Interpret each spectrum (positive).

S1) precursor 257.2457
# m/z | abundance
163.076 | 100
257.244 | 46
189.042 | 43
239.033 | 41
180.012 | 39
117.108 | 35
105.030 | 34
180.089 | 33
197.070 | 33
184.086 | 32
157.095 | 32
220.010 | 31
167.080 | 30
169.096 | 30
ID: Best ion formula, uncertain: C16H33O2+. A better scan would help confirm this. Some main peaks are unassigned, so the spectrum may be mixed. RT 1.1 min.

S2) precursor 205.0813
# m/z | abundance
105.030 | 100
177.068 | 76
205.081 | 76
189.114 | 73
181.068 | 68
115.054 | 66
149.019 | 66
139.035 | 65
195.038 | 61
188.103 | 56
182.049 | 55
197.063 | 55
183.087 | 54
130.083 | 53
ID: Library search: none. No formula scored well. Neutral losses: C4H8 to 149.019. RT 1.3 min.

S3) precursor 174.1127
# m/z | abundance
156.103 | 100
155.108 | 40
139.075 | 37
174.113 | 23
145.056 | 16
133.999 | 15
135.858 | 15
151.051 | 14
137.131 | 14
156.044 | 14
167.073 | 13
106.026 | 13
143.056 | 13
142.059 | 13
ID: Ion C8H16NO3+, likely [M+H]+ of C8H15NO3; structure open. Some main peaks are unassigned, so the spectrum may be mixed. RT 2.1 min.

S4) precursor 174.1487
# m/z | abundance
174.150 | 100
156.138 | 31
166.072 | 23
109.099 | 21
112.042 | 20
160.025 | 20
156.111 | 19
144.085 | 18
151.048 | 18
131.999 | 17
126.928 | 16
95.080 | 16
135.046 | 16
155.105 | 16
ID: Best ion formula, uncertain: C9H20NO2+. Some main peaks are unassigned, so the spectrum may be mixed. RT 2.3 min.

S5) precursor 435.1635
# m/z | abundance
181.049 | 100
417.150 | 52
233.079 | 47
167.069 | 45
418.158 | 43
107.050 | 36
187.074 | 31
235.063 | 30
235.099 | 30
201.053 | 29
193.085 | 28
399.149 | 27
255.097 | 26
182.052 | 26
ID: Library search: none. No formula scored well. Neutral losses: H2O to 417.150, C6H12O6 to 255.097. RT 2.9 min.

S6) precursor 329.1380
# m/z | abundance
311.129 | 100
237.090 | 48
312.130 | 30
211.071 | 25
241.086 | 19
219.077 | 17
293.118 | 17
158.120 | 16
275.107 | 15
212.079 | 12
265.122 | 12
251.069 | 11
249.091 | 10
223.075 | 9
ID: Ion C19H21O5+, likely [M+H]+ of C19H20O5; structure open. RT 3.1 min.
Peaks: 311.129 C19H19O4+ loss of H2O | 293.118 C19H17O3+ loss of 2 H2O | 275.107 C19H15O2+ loss of 3 H2O | 265.122 C18H17O2+ loss of CH2O2 + H2O | 251.069 C16H11O3+ loss of C3H10O2 | 249.091 C17H13O2+ loss of C2H8O3 | 241.086 C15H13O3+ loss of C4H8O2 | 237.090 C16H13O2+ loss of C3H8O3 | 223.075 C15H11O2+

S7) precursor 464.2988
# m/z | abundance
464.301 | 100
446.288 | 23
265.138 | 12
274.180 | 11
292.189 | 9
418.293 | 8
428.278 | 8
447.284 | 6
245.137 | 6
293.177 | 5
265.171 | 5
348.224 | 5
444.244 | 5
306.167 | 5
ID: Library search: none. No formula scored well. Neutral losses: H2O to 446.288, 2 H2O to 428.278, CH2O2 to 418.293. RT 3.8 min.

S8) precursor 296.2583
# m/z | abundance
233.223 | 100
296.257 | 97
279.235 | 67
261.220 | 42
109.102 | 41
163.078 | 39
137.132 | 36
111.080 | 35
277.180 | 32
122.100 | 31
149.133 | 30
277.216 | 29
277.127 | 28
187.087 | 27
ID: Best ion formula, uncertain: C18H34NO2+. RT 4.6 min.

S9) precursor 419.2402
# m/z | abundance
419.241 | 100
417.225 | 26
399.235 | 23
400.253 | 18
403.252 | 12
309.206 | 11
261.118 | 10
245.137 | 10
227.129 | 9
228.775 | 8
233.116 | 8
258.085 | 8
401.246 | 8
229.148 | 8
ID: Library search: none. No formula scored well. Neutral losses: HF to 399.235. RT 4.8 min.

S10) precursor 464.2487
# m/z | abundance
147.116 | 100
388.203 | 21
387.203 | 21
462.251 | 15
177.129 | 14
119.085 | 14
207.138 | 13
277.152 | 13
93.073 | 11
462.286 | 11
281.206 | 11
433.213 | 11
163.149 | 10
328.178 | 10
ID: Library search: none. No formula scored well. Small ions: 163.149 C12H19+. RT 5.0 min.

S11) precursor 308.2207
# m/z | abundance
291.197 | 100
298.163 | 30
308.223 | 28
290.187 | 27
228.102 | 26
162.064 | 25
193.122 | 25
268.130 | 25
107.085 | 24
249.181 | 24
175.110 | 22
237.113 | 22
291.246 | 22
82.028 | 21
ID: Best ion formula, uncertain: C18H30NO3+. A better scan would help confirm this. Some main peaks are unassigned, so the spectrum may be mixed. RT 5.0 min.

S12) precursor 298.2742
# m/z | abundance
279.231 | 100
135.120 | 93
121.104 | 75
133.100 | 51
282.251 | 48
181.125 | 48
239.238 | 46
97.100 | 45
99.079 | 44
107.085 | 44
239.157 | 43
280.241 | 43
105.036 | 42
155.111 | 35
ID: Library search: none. No formula scored well. Small ions: 97.100 C7H13+. RT 5.2 min.

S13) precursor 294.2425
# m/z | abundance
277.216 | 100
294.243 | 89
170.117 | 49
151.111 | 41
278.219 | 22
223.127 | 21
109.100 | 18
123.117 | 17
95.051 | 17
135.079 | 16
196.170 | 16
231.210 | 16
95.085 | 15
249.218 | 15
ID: Best ion formula, uncertain: C18H32NO2+. RT 5.7 min.
Peaks: 294.243 C18H32NO2+ precursor | 277.216 C18H29O2+ loss of NH3 | 231.210 C17H27+ loss of CH5NO2 | 196.170 C12H22NO+ loss of C6H10O | 170.117 C9H16NO2+ | 151.111 C10H15O+ | 123.117 C9H15+ | 109.100 C8H13+ | 95.085 C7H11+ | 95.051 C6H7O+

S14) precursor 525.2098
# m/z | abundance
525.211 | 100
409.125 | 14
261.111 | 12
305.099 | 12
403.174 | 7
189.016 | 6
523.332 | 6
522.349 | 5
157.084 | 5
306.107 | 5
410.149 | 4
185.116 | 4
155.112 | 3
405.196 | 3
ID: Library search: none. No formula scored well. RT 5.8 min.

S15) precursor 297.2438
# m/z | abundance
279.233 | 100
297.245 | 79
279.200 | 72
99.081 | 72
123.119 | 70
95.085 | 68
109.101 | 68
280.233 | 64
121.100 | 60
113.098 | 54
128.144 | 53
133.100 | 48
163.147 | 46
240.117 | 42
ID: The ion is C18H33O3+. Some main peaks are unassigned, so the spectrum may be mixed. RT 5.9 min.

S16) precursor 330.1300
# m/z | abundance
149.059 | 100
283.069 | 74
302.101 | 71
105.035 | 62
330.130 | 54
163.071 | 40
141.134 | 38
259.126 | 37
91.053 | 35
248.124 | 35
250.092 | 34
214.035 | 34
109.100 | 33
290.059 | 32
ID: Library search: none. No formula scored well. RT 6.4 min.

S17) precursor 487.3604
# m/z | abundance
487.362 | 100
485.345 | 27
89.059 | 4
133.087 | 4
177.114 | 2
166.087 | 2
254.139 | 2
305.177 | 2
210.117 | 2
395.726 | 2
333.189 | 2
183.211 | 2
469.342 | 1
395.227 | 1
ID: Best ion formula, uncertain: C25H52NaO7+. Another ion of the same compound would help confirm this. RT 6.6 min.

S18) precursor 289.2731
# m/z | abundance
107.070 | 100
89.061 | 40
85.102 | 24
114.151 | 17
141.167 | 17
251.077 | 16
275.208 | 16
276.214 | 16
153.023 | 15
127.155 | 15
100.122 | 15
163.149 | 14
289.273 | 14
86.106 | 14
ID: Best ion formula, uncertain: C17H37O3+. A better scan would help confirm this. Some main peaks are unassigned, so the spectrum may be mixed. RT 7.1 min.

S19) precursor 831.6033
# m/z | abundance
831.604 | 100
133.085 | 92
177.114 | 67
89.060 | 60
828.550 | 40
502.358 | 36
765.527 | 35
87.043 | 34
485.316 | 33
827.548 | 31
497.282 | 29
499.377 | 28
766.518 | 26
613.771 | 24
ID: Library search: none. No formula scored well. Small ions: 89.060 C4H9O2+, 87.043 C4H7O2+. RT 7.3 min.

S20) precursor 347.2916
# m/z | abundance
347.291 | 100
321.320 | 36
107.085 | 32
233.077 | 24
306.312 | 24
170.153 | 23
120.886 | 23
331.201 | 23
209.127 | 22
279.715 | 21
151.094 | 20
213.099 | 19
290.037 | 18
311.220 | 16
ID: Best ion formula, uncertain: C21H40NaO2+. Another ion of the same compound would help confirm this. Some main peaks are unassigned, so the spectrum may be mixed. RT 8.5 min.

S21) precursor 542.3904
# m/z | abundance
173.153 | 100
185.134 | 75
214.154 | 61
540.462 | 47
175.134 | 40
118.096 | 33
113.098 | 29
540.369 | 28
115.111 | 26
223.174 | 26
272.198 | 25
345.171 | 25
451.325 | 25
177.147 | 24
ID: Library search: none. No formula scored well. Neutral losses: C3H9NO2 to 451.325. RT 8.6 min.

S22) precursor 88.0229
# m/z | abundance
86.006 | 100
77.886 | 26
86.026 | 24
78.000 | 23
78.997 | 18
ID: Best ion formula, uncertain: C3H6NS+. RT 10.0 min.

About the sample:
Sample origin: Homo sapiens
MS platform: maXis (Bruker Daltonics maXis series)
Preparation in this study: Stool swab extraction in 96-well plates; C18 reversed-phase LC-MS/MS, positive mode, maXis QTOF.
Material: human stool
Study: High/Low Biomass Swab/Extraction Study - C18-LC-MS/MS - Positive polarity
